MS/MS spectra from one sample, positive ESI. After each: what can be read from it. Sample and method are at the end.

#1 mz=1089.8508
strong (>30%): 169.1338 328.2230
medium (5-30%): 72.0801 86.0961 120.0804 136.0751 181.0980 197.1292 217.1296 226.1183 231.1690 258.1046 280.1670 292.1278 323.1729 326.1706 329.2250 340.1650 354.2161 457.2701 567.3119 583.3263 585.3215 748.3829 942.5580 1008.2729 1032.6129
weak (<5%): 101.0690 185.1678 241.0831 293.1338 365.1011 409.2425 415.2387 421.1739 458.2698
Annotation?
Small ions: 120.0804 C8H10N+, 86.0961 C5H12N+, 72.0801 C4H10N+. It comes off at 288 s.

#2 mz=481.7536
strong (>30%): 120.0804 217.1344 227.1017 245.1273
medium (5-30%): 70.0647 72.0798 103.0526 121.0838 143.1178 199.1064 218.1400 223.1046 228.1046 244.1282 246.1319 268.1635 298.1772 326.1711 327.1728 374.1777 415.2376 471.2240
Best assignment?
Small ions: 143.1178 C7H15N2O+, 120.0804 C8H10N+, 72.0798 C4H10N+, 70.0647 C4H8N+. It comes off at 272 s.

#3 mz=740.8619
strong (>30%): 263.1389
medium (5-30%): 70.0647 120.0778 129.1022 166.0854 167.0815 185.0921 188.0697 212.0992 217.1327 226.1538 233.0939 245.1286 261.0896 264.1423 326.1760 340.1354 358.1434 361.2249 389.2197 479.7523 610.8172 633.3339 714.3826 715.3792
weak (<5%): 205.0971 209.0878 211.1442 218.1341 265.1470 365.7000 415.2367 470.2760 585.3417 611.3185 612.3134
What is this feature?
Small ions: 129.1022 C6H13N2O+, 70.0647 C4H8N+. It comes off at 267 s.

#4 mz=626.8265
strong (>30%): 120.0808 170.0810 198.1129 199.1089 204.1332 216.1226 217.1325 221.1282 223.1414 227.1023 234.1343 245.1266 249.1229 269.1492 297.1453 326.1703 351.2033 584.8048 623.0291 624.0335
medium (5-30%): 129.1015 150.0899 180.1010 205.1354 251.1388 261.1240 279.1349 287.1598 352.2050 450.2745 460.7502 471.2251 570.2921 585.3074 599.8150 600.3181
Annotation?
Small ions: 170.0810 C8H12NO3+, 120.0808 C8H10N+. It comes off at 249 s.

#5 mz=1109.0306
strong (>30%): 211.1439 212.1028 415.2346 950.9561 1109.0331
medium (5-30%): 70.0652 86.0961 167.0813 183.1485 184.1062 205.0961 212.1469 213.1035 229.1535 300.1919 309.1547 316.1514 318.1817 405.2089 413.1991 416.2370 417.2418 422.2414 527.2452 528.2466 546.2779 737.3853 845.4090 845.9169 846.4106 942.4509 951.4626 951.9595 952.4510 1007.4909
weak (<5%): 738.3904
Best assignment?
Small ions: 86.0961 C5H12N+, 70.0652 C4H8N+. It comes off at 265 s.

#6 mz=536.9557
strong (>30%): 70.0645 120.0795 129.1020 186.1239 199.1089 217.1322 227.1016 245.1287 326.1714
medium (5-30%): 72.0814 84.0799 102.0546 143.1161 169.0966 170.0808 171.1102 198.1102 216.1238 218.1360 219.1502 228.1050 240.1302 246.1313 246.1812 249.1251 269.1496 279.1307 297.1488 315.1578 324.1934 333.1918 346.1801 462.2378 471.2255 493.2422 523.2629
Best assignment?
Small ions: 170.0808 C8H12NO3+, 129.1020 C6H13N2O+, 120.0795 C8H10N+, 102.0546 C4H8NO2+, 84.0799 C5H10N+, 70.0645 C4H8N+. It comes off at 242 s.

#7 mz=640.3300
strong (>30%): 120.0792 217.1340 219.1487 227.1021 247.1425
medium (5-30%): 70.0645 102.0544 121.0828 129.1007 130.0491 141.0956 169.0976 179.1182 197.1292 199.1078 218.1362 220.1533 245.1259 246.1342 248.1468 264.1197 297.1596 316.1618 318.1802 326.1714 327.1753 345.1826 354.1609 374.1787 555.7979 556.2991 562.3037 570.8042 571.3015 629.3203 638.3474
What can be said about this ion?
Small ions: 130.0491 C5H8NO3+, 120.0792 C8H10N+, 102.0544 C4H8NO2+, 70.0645 C4H8N+. It comes off at 257 s.

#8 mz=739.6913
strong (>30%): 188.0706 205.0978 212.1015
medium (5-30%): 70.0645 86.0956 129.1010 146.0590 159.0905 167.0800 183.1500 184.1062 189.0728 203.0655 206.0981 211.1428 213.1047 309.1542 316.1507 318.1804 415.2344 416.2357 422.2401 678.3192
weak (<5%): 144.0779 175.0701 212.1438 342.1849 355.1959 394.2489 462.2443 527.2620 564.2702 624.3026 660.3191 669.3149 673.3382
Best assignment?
Small ions: 159.0905 C10H11N2+, 86.0956 C5H12N+, 70.0645 C4H8N+. It comes off at 264 s.

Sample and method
Source given for the study: food metagenome
Instrument: maXis
Preparation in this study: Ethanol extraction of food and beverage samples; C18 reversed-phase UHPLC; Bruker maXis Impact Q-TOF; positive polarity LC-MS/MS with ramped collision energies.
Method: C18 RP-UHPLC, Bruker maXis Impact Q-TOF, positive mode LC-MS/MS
Extract: ethanol
Material: food and beverage
Dataset: Global Foodomics dataset 3500
MassIVE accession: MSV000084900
